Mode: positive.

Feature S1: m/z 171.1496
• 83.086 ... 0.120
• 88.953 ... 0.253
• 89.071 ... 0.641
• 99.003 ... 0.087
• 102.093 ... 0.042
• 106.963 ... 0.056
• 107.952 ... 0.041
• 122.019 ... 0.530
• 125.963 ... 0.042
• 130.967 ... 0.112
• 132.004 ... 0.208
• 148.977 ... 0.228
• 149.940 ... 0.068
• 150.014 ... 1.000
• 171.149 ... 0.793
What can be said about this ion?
Tentative composition C9H19N2O+. This spectrum alone may not be enough to confirm it. Much of the strong signal is not assigned to this ion. Retention time: 3.7 min.

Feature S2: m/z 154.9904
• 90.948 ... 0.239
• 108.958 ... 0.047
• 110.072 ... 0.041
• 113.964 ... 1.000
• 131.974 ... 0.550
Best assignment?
Likely inorganic or metal-containing ion. Retention time: 3.7 min.

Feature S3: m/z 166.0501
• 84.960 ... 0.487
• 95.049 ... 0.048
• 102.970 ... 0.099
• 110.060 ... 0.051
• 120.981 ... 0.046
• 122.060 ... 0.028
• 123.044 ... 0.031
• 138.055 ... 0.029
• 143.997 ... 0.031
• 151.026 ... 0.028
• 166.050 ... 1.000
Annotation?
Probably not a sample metabolite as such: calcium adduct ion, CaC2H12N3O3+. Retention time: 3.7 min.

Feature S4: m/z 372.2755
• 81.070 ... 0.124 [C6H9+]
• 105.071 ... 0.096 [C8H9+]
• 147.046 ... 0.103
• 166.050 ... 0.111 [C8H8NO3+]
• 166.123 ... 0.294 [C10H16NO+]
• 184.133 ... 0.954 [C10H18NO2+ (loss of C10H20O3)]
• 185.139 ... 0.102
• 194.047 ... 0.104
• 198.152 ... 0.104
• 208.136 ... 0.080
• 216.160 ... 1.000 [C11H22NO3+ (loss of C9H16O2)]
• 217.164 ... 0.167
• 240.163 ... 0.148
• 322.238 ... 0.118 [C19H32NO3+ (loss of CH6O2)]
• 326.181 ... 0.084
• 349.031 ... 0.265
• 354.265 ... 0.193 [C20H36NO4+ (loss of H2O)]
• 355.274 ... 0.082
What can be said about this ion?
Tentative composition C20H38NO5+. This scan alone may not settle the call. Retention time: 3.7 min.

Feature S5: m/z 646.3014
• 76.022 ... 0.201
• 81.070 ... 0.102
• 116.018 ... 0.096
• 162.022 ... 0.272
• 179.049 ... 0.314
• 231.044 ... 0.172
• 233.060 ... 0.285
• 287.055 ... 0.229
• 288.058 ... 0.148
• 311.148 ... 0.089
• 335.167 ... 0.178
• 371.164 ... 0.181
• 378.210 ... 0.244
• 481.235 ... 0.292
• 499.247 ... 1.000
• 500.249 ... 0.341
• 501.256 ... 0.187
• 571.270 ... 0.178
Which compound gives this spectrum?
Mass differences fit C2H5NO2 to 571.270. Low-mass fragments fit 81.070 C6H9+. No confident formula. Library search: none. Retention time: 3.7 min.

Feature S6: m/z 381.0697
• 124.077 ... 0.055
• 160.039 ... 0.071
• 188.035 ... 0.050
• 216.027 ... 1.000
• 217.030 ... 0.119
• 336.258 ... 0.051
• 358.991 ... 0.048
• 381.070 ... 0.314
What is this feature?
Ranked ion formulas (unconfirmed): C12H18N2O10P+ 0.33. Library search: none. Retention time: 3.8 min.

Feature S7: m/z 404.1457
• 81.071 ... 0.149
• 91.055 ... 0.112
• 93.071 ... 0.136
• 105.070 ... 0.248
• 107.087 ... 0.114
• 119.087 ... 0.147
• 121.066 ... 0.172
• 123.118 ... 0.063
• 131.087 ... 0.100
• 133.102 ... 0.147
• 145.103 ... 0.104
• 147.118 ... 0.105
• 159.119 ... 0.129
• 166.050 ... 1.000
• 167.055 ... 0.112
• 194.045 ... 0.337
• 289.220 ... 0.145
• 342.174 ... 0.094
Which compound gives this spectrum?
Low-mass fragments fit 147.118 C11H15+, 107.087 C8H11+, 105.070 C8H9+, 93.071 C7H9+, 91.055 C7H7+, 81.071 C6H9+. No confident formula. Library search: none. Retention time: 3.8 min.

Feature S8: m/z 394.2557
• 118.086 ... 1.000 [C5H12NO2+]
• 238.141 ... 0.122 [C11H21NNaO3+ (loss of C9H16O2)]
• 394.256 ... 0.143 [precursor]
Best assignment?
Tentative composition C20H37NNaO5+. Another ion of the same compound would help confirm this. Retention time: 3.8 min.

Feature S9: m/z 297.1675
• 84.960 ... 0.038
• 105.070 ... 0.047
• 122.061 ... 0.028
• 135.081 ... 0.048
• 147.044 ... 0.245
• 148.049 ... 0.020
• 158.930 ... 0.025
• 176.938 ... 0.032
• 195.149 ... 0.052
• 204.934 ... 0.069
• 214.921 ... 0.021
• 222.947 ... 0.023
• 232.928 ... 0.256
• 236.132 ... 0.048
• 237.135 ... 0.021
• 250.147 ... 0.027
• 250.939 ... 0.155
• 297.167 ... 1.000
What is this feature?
Likely inorganic or metal-containing ion. This scan alone may not settle the call. Retention time: 3.8 min.

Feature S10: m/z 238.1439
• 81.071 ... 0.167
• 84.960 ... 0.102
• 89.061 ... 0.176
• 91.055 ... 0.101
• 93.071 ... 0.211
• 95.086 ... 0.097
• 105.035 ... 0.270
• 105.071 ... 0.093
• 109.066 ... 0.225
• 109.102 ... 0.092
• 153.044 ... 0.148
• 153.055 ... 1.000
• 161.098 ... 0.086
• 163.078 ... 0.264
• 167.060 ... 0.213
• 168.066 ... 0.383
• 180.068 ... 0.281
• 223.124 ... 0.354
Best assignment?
Low-mass fragments fit 109.102 C8H13+, 105.071 C8H9+, 95.086 C7H11+, 93.071 C7H9+, 91.055 C7H7+, 89.061 C4H9O2+, 81.071 C6H9+. Possible markers: 89.061 (polyethylene glycol unit). No confident formula. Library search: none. Retention time: 3.8 min.

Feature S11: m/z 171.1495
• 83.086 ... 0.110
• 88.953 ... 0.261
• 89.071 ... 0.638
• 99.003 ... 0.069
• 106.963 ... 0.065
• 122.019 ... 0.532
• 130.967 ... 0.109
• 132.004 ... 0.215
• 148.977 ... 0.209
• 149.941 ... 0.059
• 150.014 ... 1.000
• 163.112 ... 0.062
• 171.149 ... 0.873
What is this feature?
Tentative composition C9H19N2O+. This spectrum alone may not be enough to confirm it. Much of the strong signal is not assigned to this ion. Retention time: 3.9 min.

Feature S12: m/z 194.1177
• 95.049 ... 0.040 [C6H7O+ (loss of C5H9NO)]
• 107.049 ... 0.035 [C7H7O+ (loss of C4H9NO)]
• 110.060 ... 0.070 [C6H8NO+ (loss of C5H8O)]
• 113.964 ... 0.160
• 122.060 ... 0.031 [C7H8NO+ (loss of C4H8O)]
• 123.044 ... 0.021 [C7H7O2+ (loss of C4H9N)]
• 131.974 ... 0.087
• 135.044 ... 0.494 [C8H7O2+ (loss of C3H9N)]
• 136.047 ... 0.052
• 137.047 ... 0.024
• 140.070 ... 0.028 [C7H10NO2+ (loss of C4H6)]
• 150.055 ... 0.246 [C8H8NO2+ (loss of C3H8)]
• 164.071 ... 0.255 [C9H10NO2+ (loss of C2H6)]
• 166.050 ... 0.096
• 178.050 ... 0.359
• 194.118 ... 1.000 [precursor]
Best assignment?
Ion C11H16NO2+, likely [M+H]+ of C11H15NO2; structure open. Retention time: 3.9 min.

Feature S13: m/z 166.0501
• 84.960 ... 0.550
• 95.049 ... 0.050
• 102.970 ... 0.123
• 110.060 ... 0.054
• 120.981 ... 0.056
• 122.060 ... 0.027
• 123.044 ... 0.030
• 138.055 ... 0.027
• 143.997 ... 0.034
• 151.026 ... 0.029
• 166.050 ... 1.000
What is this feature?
Probably not a sample metabolite as such: calcium adduct ion, CaC2H12N3O3+. Retention time: 3.9 min.

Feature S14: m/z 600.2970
• 79.055 ... 0.049 [C6H7+]
• 81.071 ... 0.114 [C6H9+]
• 95.086 ... 0.116 [C7H11+]
• 168.086 ... 0.100 [C5H14NO5+]
• 184.075 ... 0.083
• 270.108 ... 0.121 [C11H16N3O5+]
• 275.202 ... 0.061 [C18H27O2+]
• 282.152 ... 0.364 [C7H20N7O5+]
• 283.159 ... 0.054
• 286.073 ... 0.049
• 350.221 ... 0.153
• 368.231 ... 0.096
• 373.238 ... 0.202
• 374.245 ... 0.135 [C21H32N3O3+]
• 384.171 ... 0.234 [C12H26N5O9+]
• 385.182 ... 0.104
• 453.242 ... 1.000 [C19H37N2O10+ (loss of C6H5N5)]
• 454.246 ... 0.376
Identity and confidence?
Tentative composition C25H42N7O10+. This spectrum alone may not be enough to confirm it. Retention time: 4.0 min.

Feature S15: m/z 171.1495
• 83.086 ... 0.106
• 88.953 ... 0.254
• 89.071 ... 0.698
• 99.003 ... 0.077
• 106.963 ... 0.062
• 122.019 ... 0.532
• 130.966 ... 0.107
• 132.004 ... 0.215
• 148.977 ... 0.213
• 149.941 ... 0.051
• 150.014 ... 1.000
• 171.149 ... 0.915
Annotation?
Tentative composition C9H19N2O+. This spectrum alone may not be enough to confirm it. Much of the strong signal is not assigned to this ion. Retention time: 4.0 min.

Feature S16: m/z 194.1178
• 81.070 ... 0.025 [C6H9+ (loss of C5H7NO2)]
• 93.070 ... 0.021 [C7H9+ (loss of C4H7NO2)]
• 95.049 ... 0.041 [C6H7O+ (loss of C5H9NO)]
• 107.049 ... 0.036 [C7H7O+ (loss of C4H9NO)]
• 110.060 ... 0.092 [C6H8NO+ (loss of C5H8O)]
• 113.964 ... 0.158
• 122.060 ... 0.032 [C7H8NO+ (loss of C4H8O)]
• 131.974 ... 0.082
• 135.044 ... 0.506 [C8H7O2+ (loss of C3H9N)]
• 136.047 ... 0.047
• 137.047 ... 0.025
• 139.063 ... 0.021
• 140.071 ... 0.033 [C7H10NO2+ (loss of C4H6)]
• 149.047 ... 0.025
• 150.055 ... 0.251 [C8H8NO2+ (loss of C3H8)]
• 166.050 ... 0.090
• 178.050 ... 0.345
• 194.118 ... 1.000 [precursor]
Which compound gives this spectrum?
Ion C11H16NO2+, likely [M+H]+ of C11H15NO2; structure open. Retention time: 4.0 min.

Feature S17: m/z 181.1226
• 83.049 ... 0.087 [C5H7O+ (loss of C6H10O)]
• 93.070 ... 0.115 [C7H9+ (loss of C4H8O2)]
• 95.086 ... 0.129 [C7H11+ (loss of C4H6O2)]
• 97.991 ... 0.091
• 107.086 ... 0.223 [C8H11+ (loss of C3H6O2)]
• 111.044 ... 1.000 [C6H7O2+ (loss of C5H10)]
• 112.047 ... 0.081
• 113.964 ... 0.585
• 125.060 ... 0.288 [C7H9O2+ (loss of C4H8)]
• 131.974 ... 0.257
• 135.080 ... 0.190 [C9H11O+ (loss of C2H6O)]
• 135.117 ... 0.220 [C10H15+ (loss of CH2O2)]
• 140.069 ... 0.099
• 141.959 ... 0.142
• 145.101 ... 0.178 [C11H13+ (loss of 2 H2O)]
• 159.969 ... 0.130
• 163.112 ... 0.202 [C11H15O+ (loss of H2O)]
• 181.122 ... 0.294 [precursor]
Identity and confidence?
Ion C11H17O2+, likely [M+H]+ of C11H16O2; structure open. Retention time: 4.0 min.

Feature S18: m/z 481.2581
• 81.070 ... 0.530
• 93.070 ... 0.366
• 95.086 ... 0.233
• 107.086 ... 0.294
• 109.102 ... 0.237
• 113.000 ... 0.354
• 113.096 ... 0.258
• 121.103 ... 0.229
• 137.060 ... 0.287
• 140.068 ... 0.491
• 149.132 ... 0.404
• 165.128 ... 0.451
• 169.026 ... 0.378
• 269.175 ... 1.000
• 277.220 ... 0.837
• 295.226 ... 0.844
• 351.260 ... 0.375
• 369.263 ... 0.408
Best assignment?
Low-mass fragments fit 149.132 C11H17+, 107.086 C8H11+, 95.086 C7H11+, 93.070 C7H9+, 81.070 C6H9+. No confident formula. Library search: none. Retention time: 4.0 min.

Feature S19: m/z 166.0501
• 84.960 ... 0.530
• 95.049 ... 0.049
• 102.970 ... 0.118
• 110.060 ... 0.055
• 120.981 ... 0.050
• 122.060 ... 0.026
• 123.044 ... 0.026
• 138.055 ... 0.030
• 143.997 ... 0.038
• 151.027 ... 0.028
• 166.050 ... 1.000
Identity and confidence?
Probably not a sample metabolite as such: calcium adduct ion, CaC2H12N3O3+. Retention time: 4.0 min.

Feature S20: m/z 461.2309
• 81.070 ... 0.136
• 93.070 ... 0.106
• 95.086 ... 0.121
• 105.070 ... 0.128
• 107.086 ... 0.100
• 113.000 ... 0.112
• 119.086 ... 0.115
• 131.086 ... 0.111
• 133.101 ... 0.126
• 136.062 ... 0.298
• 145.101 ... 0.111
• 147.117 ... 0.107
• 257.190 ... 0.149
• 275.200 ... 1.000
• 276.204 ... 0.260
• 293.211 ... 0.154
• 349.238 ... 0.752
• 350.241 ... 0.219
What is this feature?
Low-mass fragments fit 147.117 C11H15+, 145.101 C11H13+, 133.101 C10H13+, 131.086 C10H11+, 119.086 C9H11+, 107.086 C8H11+, 105.070 C8H9+, 95.086 C7H11+, 93.070 C7H9+, 81.070 C6H9+. No confident formula. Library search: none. Retention time: 4.0 min.

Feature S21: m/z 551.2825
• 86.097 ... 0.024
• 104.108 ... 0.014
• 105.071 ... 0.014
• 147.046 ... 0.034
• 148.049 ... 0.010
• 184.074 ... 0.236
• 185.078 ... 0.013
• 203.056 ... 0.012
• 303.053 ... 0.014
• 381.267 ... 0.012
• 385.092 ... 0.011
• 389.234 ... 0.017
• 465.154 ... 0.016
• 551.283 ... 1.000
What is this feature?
Low-mass fragments fit 105.071 C8H9+, 104.108 C5H14NO+, 86.097 C5H12N+. No confident formula. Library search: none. Retention time: 4.0 min.

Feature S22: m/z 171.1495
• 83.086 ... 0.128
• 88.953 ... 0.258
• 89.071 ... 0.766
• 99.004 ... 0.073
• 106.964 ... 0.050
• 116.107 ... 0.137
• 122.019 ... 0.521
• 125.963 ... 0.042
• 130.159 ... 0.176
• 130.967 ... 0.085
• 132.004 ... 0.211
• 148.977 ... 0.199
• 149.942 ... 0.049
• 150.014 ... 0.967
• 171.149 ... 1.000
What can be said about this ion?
Tentative composition C9H19N2O+. May be an in-source fragment. Much of the strong signal is not assigned to this ion. Retention time: 4.1 min.

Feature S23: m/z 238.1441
• 109.065 ... 0.042 [C7H9O+ (loss of C6H11NO2)]
• 136.112 ... 0.047 [C9H14N+ (loss of C4H6O3)]
• 178.123 ... 1.000 [C11H16NO+ (loss of C2H4O2)]
• 179.126 ... 0.154
• 238.144 ... 0.783 [precursor]
Which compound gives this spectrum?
Ion C13H20NO3+, likely [M+H]+ of C13H19NO3; structure open. Retention time: 4.1 min.

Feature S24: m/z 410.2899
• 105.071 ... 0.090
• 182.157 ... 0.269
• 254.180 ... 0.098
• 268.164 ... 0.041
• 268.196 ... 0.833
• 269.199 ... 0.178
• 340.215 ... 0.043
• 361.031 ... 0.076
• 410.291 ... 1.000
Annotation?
Tentative composition C23H40NO5+. This scan alone may not settle the call. Retention time: 4.1 min.

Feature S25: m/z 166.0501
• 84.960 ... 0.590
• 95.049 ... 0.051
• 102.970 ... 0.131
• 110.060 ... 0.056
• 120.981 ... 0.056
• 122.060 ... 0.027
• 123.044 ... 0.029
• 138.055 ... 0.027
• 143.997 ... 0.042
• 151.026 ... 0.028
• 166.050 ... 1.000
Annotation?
Probably not a sample metabolite as such: calcium adduct ion, CaC2H12N3O3+. Retention time: 4.1 min.

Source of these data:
Organism or sample type: Zea mays
Mass spectrometer: Q-Exactive
Study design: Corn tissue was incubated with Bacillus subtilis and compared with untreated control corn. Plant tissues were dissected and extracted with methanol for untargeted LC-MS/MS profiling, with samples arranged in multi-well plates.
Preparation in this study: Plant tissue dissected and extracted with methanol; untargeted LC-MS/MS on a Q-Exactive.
Material: corn plant tissue
Extract: methanol
Treatment: untreated control
Title: Corn-Bacillus Interaction V
Accession: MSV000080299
